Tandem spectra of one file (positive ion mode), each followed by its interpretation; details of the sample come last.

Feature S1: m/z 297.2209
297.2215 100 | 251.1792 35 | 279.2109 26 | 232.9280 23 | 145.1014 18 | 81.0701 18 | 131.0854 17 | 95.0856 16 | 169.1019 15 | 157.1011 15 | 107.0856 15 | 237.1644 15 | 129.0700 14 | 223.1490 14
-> Ion formula probably C21H29O+. Confidence 0.53. tR 260 s.

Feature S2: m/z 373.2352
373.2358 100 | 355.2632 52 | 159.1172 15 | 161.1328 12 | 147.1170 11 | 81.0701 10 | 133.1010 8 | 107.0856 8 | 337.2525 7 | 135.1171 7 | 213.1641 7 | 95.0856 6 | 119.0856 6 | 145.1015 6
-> Ion formula probably C21H34NaO4+. Confidence 0.50. tR 260 s.
Structure candidates for C21H34O4 [M+Na]+, most likely first: Tetrahydrocorticosterone, CC12CC(O)C3C(CCC4CC(O)CCC43C)C1CCC2C(=O)CO (38%) | not listed (62%)

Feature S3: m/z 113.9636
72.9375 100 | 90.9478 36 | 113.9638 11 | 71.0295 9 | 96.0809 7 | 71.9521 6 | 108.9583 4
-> Likely iron adduct ion: FeC2H4NO+. Confidence 0.97. tR 260 s.

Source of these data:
Source: Rattus norvegicus
Acquired on: Q Exactive
Preparation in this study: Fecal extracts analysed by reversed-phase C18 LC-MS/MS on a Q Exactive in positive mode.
This injection: material: feces; setting: normal light-dark cycle; treatment: prebiotic diet
Study: ONR Primary - Rat - fecal
